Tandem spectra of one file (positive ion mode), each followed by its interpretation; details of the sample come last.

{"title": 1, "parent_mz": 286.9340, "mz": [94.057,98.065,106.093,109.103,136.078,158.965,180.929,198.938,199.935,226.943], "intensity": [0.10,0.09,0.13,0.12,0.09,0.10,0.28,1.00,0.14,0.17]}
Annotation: Reads as inorganic or metal-containing ion. A better scan would help confirm this. RT = 34 s

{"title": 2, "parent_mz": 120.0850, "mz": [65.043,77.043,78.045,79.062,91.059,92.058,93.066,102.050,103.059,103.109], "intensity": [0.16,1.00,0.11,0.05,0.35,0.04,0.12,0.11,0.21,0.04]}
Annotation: Ion formula C5H14NS+; adduct and structure open. A better scan would help confirm this. RT = 70 s

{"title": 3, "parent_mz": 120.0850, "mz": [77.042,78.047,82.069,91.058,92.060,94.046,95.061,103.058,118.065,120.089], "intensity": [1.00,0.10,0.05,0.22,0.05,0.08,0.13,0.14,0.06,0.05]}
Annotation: Ion formula C5H14NS+; adduct and structure open. A better scan would help confirm this. RT = 70 s.
Peak formulas, by exact mass: 77.042: C3H9S+; 91.058: C4H11S+; 103.058: C5H11S+

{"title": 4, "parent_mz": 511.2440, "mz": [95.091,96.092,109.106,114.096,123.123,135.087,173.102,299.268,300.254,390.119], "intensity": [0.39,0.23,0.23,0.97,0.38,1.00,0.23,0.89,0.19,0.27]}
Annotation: Tentative composition C26H34F3N2O5+. Some main peaks are unassigned, so the spectrum may be mixed. RT = 234 s

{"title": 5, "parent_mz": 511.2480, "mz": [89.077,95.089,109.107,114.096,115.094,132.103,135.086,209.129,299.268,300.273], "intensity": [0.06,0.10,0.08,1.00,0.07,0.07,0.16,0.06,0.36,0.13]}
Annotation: Tentative composition C26H34F3N2O5+. Some main peaks are unassigned, so the spectrum may be mixed. RT = 236 s

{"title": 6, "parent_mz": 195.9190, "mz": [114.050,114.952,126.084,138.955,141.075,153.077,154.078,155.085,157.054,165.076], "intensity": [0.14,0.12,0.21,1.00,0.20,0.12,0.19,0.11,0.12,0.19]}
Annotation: Reads as inorganic or metal-containing ion. A better scan would help confirm this. RT = 274 s

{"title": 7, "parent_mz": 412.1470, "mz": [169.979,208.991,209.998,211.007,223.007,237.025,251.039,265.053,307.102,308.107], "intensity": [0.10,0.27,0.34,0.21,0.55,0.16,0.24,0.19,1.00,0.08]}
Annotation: Likely iron adduct ion: FeC15H34NO6S+. RT = 311 s

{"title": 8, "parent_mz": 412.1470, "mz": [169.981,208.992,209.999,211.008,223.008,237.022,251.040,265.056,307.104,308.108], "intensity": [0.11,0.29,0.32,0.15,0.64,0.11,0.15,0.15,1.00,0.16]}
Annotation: Likely iron adduct ion: FeC15H34NO6S+. RT = 312 s

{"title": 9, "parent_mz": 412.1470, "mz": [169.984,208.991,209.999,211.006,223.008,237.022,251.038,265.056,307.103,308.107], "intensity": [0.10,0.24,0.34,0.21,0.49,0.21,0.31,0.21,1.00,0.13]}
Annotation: Likely iron adduct ion: FeC15H34NO6S+. RT = 313 s

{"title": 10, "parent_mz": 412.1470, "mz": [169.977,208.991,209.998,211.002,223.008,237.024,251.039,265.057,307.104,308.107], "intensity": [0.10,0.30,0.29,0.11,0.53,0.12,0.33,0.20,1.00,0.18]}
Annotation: Likely iron adduct ion: FeC15H34NO6S+. RT = 314 s

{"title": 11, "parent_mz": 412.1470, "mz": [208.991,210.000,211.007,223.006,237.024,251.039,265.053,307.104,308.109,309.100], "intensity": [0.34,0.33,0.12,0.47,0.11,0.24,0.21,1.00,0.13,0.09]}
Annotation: Likely iron adduct ion: FeC15H34NO6S+. RT = 315 s

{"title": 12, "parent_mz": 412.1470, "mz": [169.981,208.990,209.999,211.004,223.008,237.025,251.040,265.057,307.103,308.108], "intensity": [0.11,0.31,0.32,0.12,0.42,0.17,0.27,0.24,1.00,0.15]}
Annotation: Likely iron adduct ion: FeC15H34NO6S+. RT = 317 s

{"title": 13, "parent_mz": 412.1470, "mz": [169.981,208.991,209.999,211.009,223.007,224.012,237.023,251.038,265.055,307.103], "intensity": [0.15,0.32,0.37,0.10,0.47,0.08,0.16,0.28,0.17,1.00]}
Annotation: Likely iron adduct ion: FeC15H34NO6S+. RT = 318 s

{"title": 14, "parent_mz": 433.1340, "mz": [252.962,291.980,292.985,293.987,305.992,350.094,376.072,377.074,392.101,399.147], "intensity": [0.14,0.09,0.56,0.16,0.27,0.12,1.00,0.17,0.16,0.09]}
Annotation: Reads as metal adduct ion. RT = 555 s

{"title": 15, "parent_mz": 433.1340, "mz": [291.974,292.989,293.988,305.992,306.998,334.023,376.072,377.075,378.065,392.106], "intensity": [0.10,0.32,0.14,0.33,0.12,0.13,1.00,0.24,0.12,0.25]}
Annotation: Reads as metal adduct ion. RT = 556 s
